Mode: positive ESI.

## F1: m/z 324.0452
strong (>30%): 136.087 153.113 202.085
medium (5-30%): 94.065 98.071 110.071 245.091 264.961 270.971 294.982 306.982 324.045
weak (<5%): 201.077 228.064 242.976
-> Tentative composition C12H15BrN5O+. Another ion of the same compound would help confirm this. RT 2.4 min.
Peaks: 94.065 C6H8N+ | 98.071 C4H8N3+ | 110.071 C5H8N3+ | 136.087 C7H10N3+ | 153.113 C7H13N4+ | 201.077 C10H9N4O+ | 202.085 C10H10N4O+• | 324.045 precursor

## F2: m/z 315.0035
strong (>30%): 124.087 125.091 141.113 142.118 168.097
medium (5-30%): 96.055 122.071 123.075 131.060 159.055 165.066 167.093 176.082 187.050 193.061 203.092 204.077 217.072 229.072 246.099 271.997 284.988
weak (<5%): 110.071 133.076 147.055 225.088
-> Fragments with one fitting formula: 96.055 C4H6N3+. No confident formula. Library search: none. RT 2.4 min.

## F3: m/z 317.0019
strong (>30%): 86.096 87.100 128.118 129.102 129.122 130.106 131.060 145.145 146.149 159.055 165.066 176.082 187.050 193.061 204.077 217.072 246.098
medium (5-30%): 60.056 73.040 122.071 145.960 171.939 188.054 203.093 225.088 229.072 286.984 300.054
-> Fragments with one fitting formula: 86.096 C5H12N+, 73.040 C2H5N2O+. Possible markers: 86.096 (leucine or isoleucine immonium). No confident formula. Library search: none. RT 2.4 min.

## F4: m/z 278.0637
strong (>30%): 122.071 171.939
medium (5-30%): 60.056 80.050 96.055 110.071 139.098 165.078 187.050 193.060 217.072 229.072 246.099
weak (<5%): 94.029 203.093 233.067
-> Fragments with one fitting formula: 139.098 C6H11N4+, 122.071 C6H8N3+, 110.071 C5H8N3+, 96.055 C4H6N3+, 80.050 C5H6N+. No confident formula. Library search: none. RT 2.4 min.

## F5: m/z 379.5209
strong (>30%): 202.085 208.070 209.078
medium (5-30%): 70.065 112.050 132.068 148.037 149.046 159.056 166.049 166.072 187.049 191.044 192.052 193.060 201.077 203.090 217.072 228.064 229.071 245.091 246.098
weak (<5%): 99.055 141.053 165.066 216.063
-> Fragments with one fitting formula: 166.072 C6H8N5O+, 149.046 C6H5N4O+, 112.050 C4H6N3O+, 70.065 C4H8N+. No confident formula. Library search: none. RT 2.4 min.

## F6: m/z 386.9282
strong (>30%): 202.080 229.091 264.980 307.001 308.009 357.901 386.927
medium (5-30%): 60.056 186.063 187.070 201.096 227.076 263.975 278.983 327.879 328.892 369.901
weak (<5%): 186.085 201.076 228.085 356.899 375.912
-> Ion formula C11H10Br2N5O+; adduct and structure open. The selected precursor is its M+1 isotope peak. RT 2.4 min.

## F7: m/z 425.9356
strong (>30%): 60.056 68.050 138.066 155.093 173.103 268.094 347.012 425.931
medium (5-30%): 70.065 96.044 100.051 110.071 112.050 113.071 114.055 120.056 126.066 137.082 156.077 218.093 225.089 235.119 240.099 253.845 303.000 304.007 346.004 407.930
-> Fragments with one fitting formula: 173.103 C6H13N4O2+, 156.077 C6H10N3O2+, 155.093 C6H11N4O+, 138.066 C6H8N3O+, 137.082 C6H9N4+, 126.066 C5H8N3O+, 120.056 C6H6N3+, 114.055 C5H8NO2+, 113.071 C5H9N2O+, 112.050 C4H6N3O+, 110.071 C5H8N3+, 100.051 C3H6N3O+, 96.044 C5H6NO+, 70.065 C4H8N+, 68.050 C4H6N+. Possible markers: 110.071 (histidine immonium). No confident formula. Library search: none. RT 2.5 min.

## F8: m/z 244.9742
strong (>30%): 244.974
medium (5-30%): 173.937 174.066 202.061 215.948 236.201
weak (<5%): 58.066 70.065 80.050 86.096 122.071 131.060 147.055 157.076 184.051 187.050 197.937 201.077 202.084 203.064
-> No confident formula. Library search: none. RT 2.5 min.

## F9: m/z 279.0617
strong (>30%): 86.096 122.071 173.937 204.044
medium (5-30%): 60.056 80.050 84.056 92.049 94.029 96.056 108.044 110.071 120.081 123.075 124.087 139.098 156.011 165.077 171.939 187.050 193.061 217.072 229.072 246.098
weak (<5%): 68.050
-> Fragments with one fitting formula: 120.081 C8H10N+, 108.044 C6H6NO+, 96.056 C4H6N3+, 94.029 C5H4NO+, 92.049 C6H6N+, 84.056 C3H6N3+, 80.050 C5H6N+. Possible markers: 120.081 (phenylalanine immonium). No confident formula. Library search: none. RT 2.5 min.

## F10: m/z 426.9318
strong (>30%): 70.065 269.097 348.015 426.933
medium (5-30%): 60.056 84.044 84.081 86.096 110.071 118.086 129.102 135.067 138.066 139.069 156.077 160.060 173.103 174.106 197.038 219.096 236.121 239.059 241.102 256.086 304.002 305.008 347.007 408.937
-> Fragments with one fitting formula: 173.103 C6H13N4O2+, 160.060 C6H10NO4+, 138.066 C6H8N3O+, 135.067 C6H7N4+, 129.102 C6H13N2O+, 118.086 C5H12NO2+, 110.071 C5H8N3+, 86.096 C5H12N+, 84.081 C5H10N+, 84.044 C4H6NO+, 70.065 C4H8N+. Possible markers: 110.071 (histidine immonium), 86.096 (leucine or isoleucine immonium), 70.065 (proline immonium). No confident formula. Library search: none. RT 2.5 min.

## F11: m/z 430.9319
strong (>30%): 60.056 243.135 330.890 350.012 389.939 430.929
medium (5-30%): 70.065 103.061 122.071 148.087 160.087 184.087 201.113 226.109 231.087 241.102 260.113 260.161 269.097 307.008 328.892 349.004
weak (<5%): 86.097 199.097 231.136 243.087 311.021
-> Fragments with one fitting formula: 160.087 C9H10N3+, 148.087 C8H10N3+, 122.071 C6H8N3+, 70.065 C4H8N+. No confident formula. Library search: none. RT 2.5 min.

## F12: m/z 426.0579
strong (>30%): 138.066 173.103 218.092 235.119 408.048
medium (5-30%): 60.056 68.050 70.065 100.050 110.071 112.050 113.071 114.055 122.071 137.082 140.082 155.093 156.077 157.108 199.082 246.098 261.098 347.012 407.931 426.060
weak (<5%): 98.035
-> Losses from the precursor: H2O to 408.048. Fragments with one fitting formula: 173.103 C6H13N4O2+, 157.108 C6H13N4O+, 156.077 C6H10N3O2+, 155.093 C6H11N4O+, 140.082 C6H10N3O+, 138.066 C6H8N3O+, 137.082 C6H9N4+, 122.071 C6H8N3+, 114.055 C5H8NO2+, 113.071 C5H9N2O+, 112.050 C4H6N3O+, 110.071 C5H8N3+, 100.050 C3H6N3O+, 70.065 C4H8N+, 68.050 C4H6N+. No confident formula. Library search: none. RT 2.6 min.

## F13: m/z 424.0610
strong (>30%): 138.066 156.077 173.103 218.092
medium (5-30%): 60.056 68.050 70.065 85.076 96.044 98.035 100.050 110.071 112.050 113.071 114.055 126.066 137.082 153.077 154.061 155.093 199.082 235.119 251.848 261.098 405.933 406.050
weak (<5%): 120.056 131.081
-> Tentative composition C16H19BrN5O4+. RT 2.6 min.
Peaks: 68.050 C4H6N+ | 70.065 C4H8N+ | 85.076 C4H9N2+ | 96.044 C5H6NO+ | 98.035 C3H4N3O+ | 100.050 C3H6N3O+ | 110.071 C5H8N3+ | 112.050 C4H6N3O+ | 113.071 C5H9N2O+ | 114.055 C5H8NO2+ | 120.056 C6H6N3+ | 126.066 C5H8N3O+ | 131.081 C5H11N2O2+ | 137.082 C6H9N4+ | 138.066 C6H8N3O+ | 153.077 C6H9N4O+ | 154.061 C6H8N3O2+ | 155.093 C6H11N4O+ | 156.077 C6H10N3O2+ | 173.103 C6H13N4O2+ | 199.082 C7H11N4O3+ | 218.092 C11H12N3O2+ | 235.119 C11H15N4O2+ | 261.098 C12H13N4O3+ | 406.050 C16H17BrN5O3+

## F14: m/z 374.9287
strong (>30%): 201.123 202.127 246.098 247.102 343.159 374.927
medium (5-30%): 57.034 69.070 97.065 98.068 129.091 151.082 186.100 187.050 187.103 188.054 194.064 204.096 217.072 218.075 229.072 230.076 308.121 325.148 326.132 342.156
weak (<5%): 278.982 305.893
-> Fragments with one fitting formula: 129.091 C7H13O2+, 97.065 C6H9O+, 69.070 C5H9+, 57.034 C3H5O+. No confident formula. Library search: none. RT 2.7 min.

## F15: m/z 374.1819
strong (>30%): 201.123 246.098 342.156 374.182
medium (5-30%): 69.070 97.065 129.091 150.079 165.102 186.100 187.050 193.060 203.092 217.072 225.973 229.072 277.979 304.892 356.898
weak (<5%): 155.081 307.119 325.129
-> C18H24N5O4+; most likely C18H23N5O4 as [M+H]+. No structure assigned. RT 2.7 min.
Peaks: 69.070 C5H9+ | 97.065 C6H9O+ | 129.091 C7H13O2+ | 155.081 C7H11N2O2+ | 165.102 C9H13N2O+ | 187.050 C10H7N2O2+ | 193.060 C9H9N2O3+ | 201.123 C9H17N2O3+ | 203.092 C10H11N4O+ | 217.072 C10H9N4O2+ | 229.072 C11H9N4O2+ | 246.098 C11H12N5O2+ | 307.119 C17H15N4O2+ | 325.129 C17H17N4O3+ | 342.156 C17H20N5O3+ | 374.182 precursor

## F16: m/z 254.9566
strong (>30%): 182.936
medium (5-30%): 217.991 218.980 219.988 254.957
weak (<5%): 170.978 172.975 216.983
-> Reads as inorganic or metal-containing ion. RT 2.7 min.

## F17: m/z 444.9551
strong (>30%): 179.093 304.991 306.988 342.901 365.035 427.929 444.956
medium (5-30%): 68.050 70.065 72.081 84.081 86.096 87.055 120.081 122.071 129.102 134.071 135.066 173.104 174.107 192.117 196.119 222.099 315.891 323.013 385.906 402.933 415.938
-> Losses from the precursor: NH3 to 427.929. Fragments with one fitting formula: 173.104 C6H13N4O2+, 135.066 C6H7N4+, 134.071 C7H8N3+, 129.102 C6H13N2O+, 122.071 C6H8N3+, 120.081 C8H10N+, 87.055 C3H7N2O+, 86.096 C5H12N+, 84.081 C5H10N+, 72.081 C4H10N+, 70.065 C4H8N+, 68.050 C4H6N+. Possible markers: 86.096 (leucine or isoleucine immonium), 70.065 (proline immonium). No confident formula. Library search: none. RT 2.7 min.

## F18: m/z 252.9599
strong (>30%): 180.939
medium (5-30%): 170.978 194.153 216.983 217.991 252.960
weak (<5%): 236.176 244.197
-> Tentative composition C7H7Cl2N2O2S+. RT 2.7 min.
Peaks: 170.978 C6H4ClN2S+ | 180.939 C4H3Cl2N2S+ | 216.983 C7H6ClN2O2S+ | 217.991 C7H7ClN2O2S+• | 252.960 precursor

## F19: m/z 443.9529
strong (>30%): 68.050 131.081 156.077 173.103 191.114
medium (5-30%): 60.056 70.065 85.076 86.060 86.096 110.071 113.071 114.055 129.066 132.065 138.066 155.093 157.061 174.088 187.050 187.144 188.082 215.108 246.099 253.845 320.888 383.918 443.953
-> Fragments with one fitting formula: 173.103 C6H13N4O2+, 157.061 C6H9N2O3+, 156.077 C6H10N3O2+, 155.093 C6H11N4O+, 138.066 C6H8N3O+, 132.065 C5H10NO3+, 131.081 C5H11N2O2+, 129.066 C5H9N2O2+, 114.055 C5H8NO2+, 113.071 C5H9N2O+, 110.071 C5H8N3+, 86.096 C5H12N+, 86.060 C4H8NO+, 85.076 C4H9N2+, 70.065 C4H8N+, 68.050 C4H6N+. No confident formula. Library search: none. RT 2.8 min.

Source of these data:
Source given for the study: environmental samples
Instrument: Q Exactive
Run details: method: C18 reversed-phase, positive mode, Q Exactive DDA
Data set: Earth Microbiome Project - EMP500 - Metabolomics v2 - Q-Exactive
